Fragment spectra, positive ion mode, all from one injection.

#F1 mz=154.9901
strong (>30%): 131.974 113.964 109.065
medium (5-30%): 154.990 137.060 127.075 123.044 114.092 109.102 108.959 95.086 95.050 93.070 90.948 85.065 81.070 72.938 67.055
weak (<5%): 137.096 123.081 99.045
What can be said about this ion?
Probably not a sample metabolite as such: iron adduct ion, FeC4H7N2O+. Elutes at 254 s.

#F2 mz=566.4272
strong (>30%): 566.427 [C30H56N5O5+ (precursor)] 548.417 [C30H54N5O4+ (H2O lost)]
medium (5-30%): 435.332 [C24H43N4O3+] 322.249 [C18H32N3O2+] 228.159 [C12H22NO3+] 218.277 209.165 [C12H21N2O+] 114.092 [C6H12NO+]
weak (<5%): 453.343 452.360 [C24H46N5O3+] 434.349 [C24H44N5O2+] 341.242 [C16H31N5O3+•] 340.259 [C18H34N3O3+] 339.275 [C18H35N4O2+] 321.264 [C17H37O5+] 227.175 [C12H23N2O2+] 226.191 [C12H24N3O+] 113.107 [C6H13N2+] 96.081 [C6H10N+]
Annotation?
Tentatively O=C1CCCCCNC(=O)CCCCCNC(=O)CCCCCNC(=O)CCCCCNC(=O)CCCCCN1 (C30H55N5O5, [M+H]+). Elutes at 256 s.
Ranked candidates for C30H55N5O5 [M+H]+: 58% O=C1CCCCCNC(=O)CCCCCNC(=O)CCCCCNC(=O)CCCCCNC(=O)CCCCCN1 | 42% not listed

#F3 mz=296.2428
strong (>30%): 251.185 [C12H27O5+ (C2H7N lost)] 117.091 [C6H13O2+] 59.050 [C3H7O+]
medium (5-30%): 278.137 278.101 264.122 264.086 250.107 236.091 218.956 218.943 218.117 175.133 57.034 [C3H5O+]
weak (<5%): 279.120 250.142 246.111 236.127 232.095 222.111 222.074 218.080 208.096 204.101 194.081 190.086 179.106 177.090 166.122 135.101 96.081
Identity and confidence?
Ion formula probably C14H34NO5+. Elutes at 257 s.

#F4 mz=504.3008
strong (>30%): 117.055 [C5H9O3+] 89.060 [C4H9O2+ (*CCOCCO)]
medium (5-30%): 504.298 [C21H46NO12+ (precursor)] 487.275 [C21H43O12+ (NH3 lost)] 486.185 472.168 460.054 177.112 [C8H17O4+ (*CCOCCOCCOCCO)] 173.081 [C8H13O4+] 161.081 [C7H13O4+] 159.065 [C7H11O4+] 144.065 133.086 [C6H13O3+ (*CCOCCOCCO)] 131.070 [C6H11O3+] 116.071 113.060 [C6H9O2+] 111.044 [C6H7O2+] 87.045 [C4H7O2+] 83.050 [C5H7O+] 78.017 75.045 [C3H7O2+] 59.050 [C3H7O+]
weak (<5%): 285.043 275.031 136.075 124.010 71.085 [C5H11+] 66.088 62.083
What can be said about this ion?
Likely COC(=O)COCCOCCOCCOCCOCCOCCOCCOCCOCCO (C21H42O12, [M+NH4]+). Class: Carboxylic acids and derivatives. Elutes at 257 s.
Ranked candidates for C21H42O12 [M+NH4]+: 75% COC(=O)COCCOCCOCCOCCOCCOCCOCCOCCOCCO | 25% not listed

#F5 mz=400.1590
strong (>30%): 400.158 [C18H26NO9+ (precursor)] 383.133 382.148 382.114 368.135 [C17H22NO8+ (CH4O lost)] 368.096 365.123 [C18H21O8+ (H2O + NH3 lost)] 337.128 [C17H21O7+ (CH5NO2 lost)] 216.993
medium (5-30%): 383.169 365.159 364.141 [C18H22NO7+ (2 H2O lost)] 364.106 351.108 [C17H19O8+ (CH7NO lost)] 350.124 [C17H20NO7+ (CH6O2 lost)] 350.087 347.149 347.112 [C18H19O7+ (2 H2O + NH3 lost)] 340.139 [C16H22NO7+ (C2H4O2 lost)] 336.109 [C16H18NO7+ (C2H8O2 lost)] 333.097 [C17H17O7+ (CH9NO2 lost)] 323.113 [C16H19O7+ (C2H7NO2 lost)] 322.129 [C16H20NO6+ (C2H6O3 lost)] 319.117 [C17H19O6+ (CH7NO3 lost)] 308.113 [C15H18NO6+ (C3H8O3 lost)] 305.139 [C17H21O5+ (CH5NO4 lost)] 305.102 [C16H17O6+ (C2H9NO3 lost)] 301.684 291.122 287.091 [C16H15O5+] 273.112 [C16H17O4+] 265.118 231.101 [C14H15O3+] 216.981 201.091 [C13H13O2+] 167.070 [C9H11O3+]
Annotation?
Ion formula probably C18H26NO9+. This scan alone may not settle the call. Elutes at 258 s.

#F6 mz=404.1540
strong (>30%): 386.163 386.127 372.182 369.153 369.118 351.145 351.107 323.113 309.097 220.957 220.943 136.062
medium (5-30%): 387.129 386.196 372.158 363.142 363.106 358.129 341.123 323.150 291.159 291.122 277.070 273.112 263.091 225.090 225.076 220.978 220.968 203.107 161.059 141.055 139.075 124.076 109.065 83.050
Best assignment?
Neutral losses: NH3 to 387.129, H2O + NH3 to 369.118. Low-mass fragments fit 141.055 C7H9O3+, 136.062 C5H6N5+, 124.076 C7H10NO+, 109.065 C7H9O+, 83.050 C5H7O+. Elutes at 258 s.

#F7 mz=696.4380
strong (>30%): 626.392 332.777 133.086 [C6H13O3+] 89.060 [C4H9O2+] 75.895
medium (5-30%): 177.113 [C8H17O4+] 149.906
Identity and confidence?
Tentatively HO-PEG15-OH, OCCOCCOCCOCCOCCOCCOCCOCCOCCOCCOCCOCCOCCOCCOCCO (C30H62O16, [M+NH4]+). Class: Organooxygen compounds. Elutes at 259 s.
Ranked candidates for C30H62O16 [M+NH4]+: 59% HO-PEG15-OH, OCCOCCOCCOCCOCCOCCOCCOCCOCCOCCOCCOCCOCCOCCOCCO | 41% not listed

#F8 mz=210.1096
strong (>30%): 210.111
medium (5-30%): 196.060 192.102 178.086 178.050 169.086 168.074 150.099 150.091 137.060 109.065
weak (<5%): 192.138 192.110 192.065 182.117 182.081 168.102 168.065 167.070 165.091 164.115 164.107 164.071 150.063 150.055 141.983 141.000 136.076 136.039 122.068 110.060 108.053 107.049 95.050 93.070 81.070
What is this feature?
Ion formula probably C9H17NNaO3+. Another ion of the same compound would help confirm this. Elutes at 260 s.

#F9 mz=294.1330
strong (>30%): 294.133 [C15H20NO5+ (precursor)] 234.112 [C13H16NO3+ (C2H4O2 lost)]
medium (5-30%): 276.122 276.085 270.983 262.143 262.106 262.070 248.127 216.789 216.775 216.101 [C13H14NO2+ (C2H6O3 lost)]
weak (<5%): 276.196 276.160 266.138 252.972 248.092 [C13H14NO4+ (C2H6O lost)] 247.967 244.097 [C14H14NO3+ (CH6O2 lost)] 234.148 234.076 [C12H12NO4+ (C3H8O lost)] 230.117 220.097 [C12H14NO3+ (C3H6O2 lost)] 216.065 [C12H10NO3+ (C3H10O2 lost)] 206.117 [C12H16NO2+ (C3H4O3 lost)] 206.081 [C11H12NO3+ (C4H8O2 lost)] 204.102 [C12H14NO2+ (C3H6O3 lost)] 202.122 202.085 192.065 190.086 [C11H12NO2+] 188.107 [C12H14NO+] 188.070 174.091 [C11H12NO+] 166.086 [C9H12NO2+] 124.075 [C7H10NO+]
Which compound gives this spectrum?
Composition C15H20NO5+; not identified further. This scan alone may not settle the call. Elutes at 260 s.

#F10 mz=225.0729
strong (>30%): 167.070 [C9H11O3+ (H3NaO2 lost)] 151.075 [C9H11O2+ (H3NaO3 lost)] 107.049 [C7H7O+] 95.050 [C6H7O+]
medium (5-30%): 225.073 [C9H14NaO5+ (precursor)] 207.102 193.097 193.086 179.107 165.091 111.044 [C6H7O2+]
weak (<5%): 193.061 165.055 147.080 123.081
What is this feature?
Ion formula probably C9H14NaO5+. Another ion of the same compound would help confirm this. Elutes at 262 s.

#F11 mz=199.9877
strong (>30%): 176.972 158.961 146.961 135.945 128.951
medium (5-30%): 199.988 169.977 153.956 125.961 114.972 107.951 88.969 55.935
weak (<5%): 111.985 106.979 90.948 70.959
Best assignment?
Reads as inorganic or metal-containing ion. Elutes at 262 s.

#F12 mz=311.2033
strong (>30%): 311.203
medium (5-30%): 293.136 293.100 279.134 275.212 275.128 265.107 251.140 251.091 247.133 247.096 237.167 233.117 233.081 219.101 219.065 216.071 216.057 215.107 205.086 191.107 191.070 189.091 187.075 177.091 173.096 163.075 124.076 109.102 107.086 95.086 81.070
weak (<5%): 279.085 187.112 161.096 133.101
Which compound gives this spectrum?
Low-mass fragments fit 133.101 C10H13+, 109.102 C8H13+, 107.086 C8H11+, 95.086 C7H11+, 81.070 C6H9+. Elutes at 265 s.

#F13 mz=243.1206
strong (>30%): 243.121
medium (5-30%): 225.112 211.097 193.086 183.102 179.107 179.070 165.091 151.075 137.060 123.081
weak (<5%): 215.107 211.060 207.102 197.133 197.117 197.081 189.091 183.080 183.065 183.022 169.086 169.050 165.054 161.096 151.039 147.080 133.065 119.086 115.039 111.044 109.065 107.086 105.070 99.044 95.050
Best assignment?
Ion formula probably C15H16NO2+. What was isolated is the M+1 isotope of that ion. Elutes at 265 s.

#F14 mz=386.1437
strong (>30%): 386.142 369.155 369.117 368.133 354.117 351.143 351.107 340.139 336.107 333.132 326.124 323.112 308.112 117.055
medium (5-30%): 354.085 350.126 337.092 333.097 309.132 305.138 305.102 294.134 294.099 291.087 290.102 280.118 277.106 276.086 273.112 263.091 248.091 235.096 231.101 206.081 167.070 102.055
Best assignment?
Composition C17H24NO9+; not identified further. This scan alone may not settle the call. Elutes at 267 s.

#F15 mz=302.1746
strong (>30%): 302.174 [C18H24NO3+ (precursor)] 135.080 [C9H11O+]
medium (5-30%): 285.133 285.097 270.097 267.137 267.122 267.087 249.112 242.102 239.127 224.091 179.107 [C11H15O2+] 179.070 [C10H11O3+] 151.075 [C9H11O2+] 144.138 [C8H18NO+] 74.061 [C3H8NO+]
weak (<5%): 284.113 274.106 270.148 270.111 270.076 267.159 249.149 [C15H21O3+ (C3H3N lost)] 239.091 238.106 221.117 [C13H17O3+ (C5H7N lost)] 196.096 [C10H14NO3+] 182.081 [C9H12NO3+] 170.081 [C8H12NO3+] 168.102 [C9H14NO2+] 153.054 [C8H9O3+] 109.101 [C8H13+] 107.049 [C7H7O+] 99.044 [C5H7O2+] 56.050 [C3H6N+]
Annotation?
Ion C18H24NO3+, likely [M+H]+ of C18H23NO3; structure open. Elutes at 267 s.

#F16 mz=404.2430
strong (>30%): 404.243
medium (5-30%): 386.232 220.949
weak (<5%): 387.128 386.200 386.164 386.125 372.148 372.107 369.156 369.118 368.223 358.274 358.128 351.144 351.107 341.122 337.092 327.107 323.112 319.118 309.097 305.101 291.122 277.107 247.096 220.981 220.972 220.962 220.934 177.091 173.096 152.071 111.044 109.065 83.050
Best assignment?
Neutral losses: 2 H2O to 368.223. Low-mass fragments fit 152.071 C8H10NO2+, 111.044 C6H7O2+, 109.065 C7H9O+, 83.050 C5H7O+. Elutes at 268 s.

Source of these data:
Source given for the study: environmental samples
Method: laboratory 8
Material: algae extract 15% in marine DOM
Extract: PPL solid-phase extraction
Study: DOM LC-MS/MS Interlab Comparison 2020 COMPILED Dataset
